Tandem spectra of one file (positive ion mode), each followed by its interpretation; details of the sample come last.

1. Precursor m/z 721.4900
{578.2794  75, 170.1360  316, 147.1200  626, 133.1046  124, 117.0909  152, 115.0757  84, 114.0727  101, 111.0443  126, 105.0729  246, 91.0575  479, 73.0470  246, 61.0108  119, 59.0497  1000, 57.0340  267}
Fragments with one fitting formula: 117.0909 C6H13O2+, 115.0757 C6H11O2+, 111.0443 C6H7O2+, 59.0497 C3H7O+, 57.0340 C3H5O+. RT 9.8 min.

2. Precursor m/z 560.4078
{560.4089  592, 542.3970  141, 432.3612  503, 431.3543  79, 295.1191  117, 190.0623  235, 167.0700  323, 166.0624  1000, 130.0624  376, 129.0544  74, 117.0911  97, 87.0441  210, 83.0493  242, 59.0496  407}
Tentative formulas, best first: C30H59NO6P+ (88% of fragment height); C37H54NO3+ (88% of fragment height). The first would be C30H58NO6P as [M+H]+. Assuming C30H59NO6P+: peaks explained: 542.3970 C30H57NO5P+, 432.3612 C24H51NO3P+, 190.0623 C7H13NO3P+, 167.0700 C9H11O3+, 166.0624 C5H13NO3P+, 129.0544 C6H9O3+, 117.0911 C6H13O2+, 87.0441 C4H7O2+, 83.0493 C5H7O+, 59.0496 C3H7O+. Precursor loses H2O to 542.3970. RT 9.8 min.

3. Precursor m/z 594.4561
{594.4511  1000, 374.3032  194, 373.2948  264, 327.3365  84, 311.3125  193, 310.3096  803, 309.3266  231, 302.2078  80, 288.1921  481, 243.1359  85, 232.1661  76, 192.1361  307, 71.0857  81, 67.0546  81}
Fragments with one fitting formula: 71.0857 C5H11+, 67.0546 C5H7+. RT 9.4 min.

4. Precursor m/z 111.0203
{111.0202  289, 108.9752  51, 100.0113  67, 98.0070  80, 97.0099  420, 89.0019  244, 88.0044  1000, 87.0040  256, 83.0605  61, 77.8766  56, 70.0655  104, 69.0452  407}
No annotation. RT 10.8 min.

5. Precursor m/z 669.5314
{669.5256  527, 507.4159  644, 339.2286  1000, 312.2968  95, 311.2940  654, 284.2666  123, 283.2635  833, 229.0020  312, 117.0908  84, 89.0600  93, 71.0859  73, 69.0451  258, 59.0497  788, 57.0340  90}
Fragments with one fitting formula: 89.0600 C4H9O2+, 71.0859 C5H11+, 69.0451 C3H5N2+, 59.0497 C3H7O+, 57.0340 C3H5O+. RT 9.4 min.

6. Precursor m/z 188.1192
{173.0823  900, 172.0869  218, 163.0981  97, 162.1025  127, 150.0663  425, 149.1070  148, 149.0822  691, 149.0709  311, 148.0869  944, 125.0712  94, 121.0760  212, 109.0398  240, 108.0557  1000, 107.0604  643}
Tentative composition C11H14N3+. The call may need more than this one scan. Confidence 0.67. RT 11.7 min.
Assigned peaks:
- 172.0869 = C10H10N3+ (loss of CH4)
- 162.1025 = C9H12N3+ (loss of C2H2)
- 149.1070 = C9H13N2+ (loss of C2HN)
- 148.0869 = C8H10N3+ (loss of C3H4)
- 121.0760 = C7H9N2+ (loss of C4H5N)
- 108.0557 = C5H6N3+ (loss of C6H8)
- 107.0604 = C6H7N2+ (loss of C5H7N)

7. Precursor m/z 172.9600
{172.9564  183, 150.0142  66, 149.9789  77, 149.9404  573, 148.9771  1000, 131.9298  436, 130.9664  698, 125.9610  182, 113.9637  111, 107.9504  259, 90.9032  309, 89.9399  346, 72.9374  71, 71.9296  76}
Likely inorganic or metal-containing ion. Confidence 0.80. RT 12.4 min.

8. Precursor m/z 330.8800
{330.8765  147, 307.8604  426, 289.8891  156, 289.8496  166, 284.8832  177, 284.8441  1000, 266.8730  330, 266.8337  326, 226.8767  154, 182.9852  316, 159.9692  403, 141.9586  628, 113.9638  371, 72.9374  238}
Likely inorganic or metal-containing ion. Confidence 0.80. RT 11.9 min.

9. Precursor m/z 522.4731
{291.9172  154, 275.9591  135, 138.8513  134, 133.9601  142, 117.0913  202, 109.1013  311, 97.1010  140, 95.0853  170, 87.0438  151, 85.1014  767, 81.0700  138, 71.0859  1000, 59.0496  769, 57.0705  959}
C29H64NO6+; most likely C29H60O6 as [M+NH4]+. No structure assigned. Confidence 0.90. RT 9.5 min.
Assigned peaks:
- 117.0913 = C6H13O2+
- 109.1013 = C8H13+
- 97.1010 = C7H13+
- 95.0853 = C7H11+
- 87.0438 = C4H7O2+
- 85.1014 = C6H13+
- 81.0700 = C6H9+
- 71.0859 = C5H11+
- 59.0496 = C3H7O+
- 57.0705 = C4H9+
Chance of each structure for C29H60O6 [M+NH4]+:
- CCCCCCCCCCCCCCOCC(C)OCC(C)OCC(C)OCC(C)OCC(C)O (in silico) 0.15
- not listed 0.85

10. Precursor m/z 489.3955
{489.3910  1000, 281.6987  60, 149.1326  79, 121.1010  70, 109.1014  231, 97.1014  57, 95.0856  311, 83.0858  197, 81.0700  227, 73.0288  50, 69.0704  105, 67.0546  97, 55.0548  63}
Tentative formulas, best first: C31H53O4+ (94% of fragment height). Fragments with one fitting formula: 149.1326 C11H17+, 121.1010 C9H13+, 109.1014 C8H13+, 97.1014 C7H13+, 95.0856 C7H11+, 83.0858 C6H11+, 81.0700 C6H9+, 73.0288 C3H5O2+, 69.0704 C5H9+, 67.0546 C5H7+, 55.0548 C4H7+. RT 9.4 min.

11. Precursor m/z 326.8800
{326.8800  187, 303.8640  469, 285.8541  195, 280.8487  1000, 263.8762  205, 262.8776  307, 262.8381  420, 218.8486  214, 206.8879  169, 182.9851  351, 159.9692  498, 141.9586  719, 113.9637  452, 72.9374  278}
Likely inorganic or metal-containing ion. Confidence 0.80. RT 11.9 min.

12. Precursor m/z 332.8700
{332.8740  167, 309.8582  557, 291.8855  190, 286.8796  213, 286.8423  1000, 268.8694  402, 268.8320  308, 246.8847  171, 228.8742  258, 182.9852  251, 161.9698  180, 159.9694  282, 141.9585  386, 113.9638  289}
Likely inorganic or metal-containing ion. Confidence 0.80. RT 11.9 min.

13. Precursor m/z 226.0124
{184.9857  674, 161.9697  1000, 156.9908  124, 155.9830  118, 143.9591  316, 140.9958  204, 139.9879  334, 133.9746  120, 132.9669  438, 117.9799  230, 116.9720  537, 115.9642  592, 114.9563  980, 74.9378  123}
Likely inorganic or metal-containing ion. Confidence 0.80. RT 10.1 min.

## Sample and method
Species: Mus musculus
MS platform: Q Exactive
Preparation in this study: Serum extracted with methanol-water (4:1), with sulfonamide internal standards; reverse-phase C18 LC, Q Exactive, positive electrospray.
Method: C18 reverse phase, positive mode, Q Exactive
Treatment: sleep deprivation
Strain: C57BL/6N
Material: serum
Extract: methanol-water (4:1)
Dataset: ONR Primary - plasma
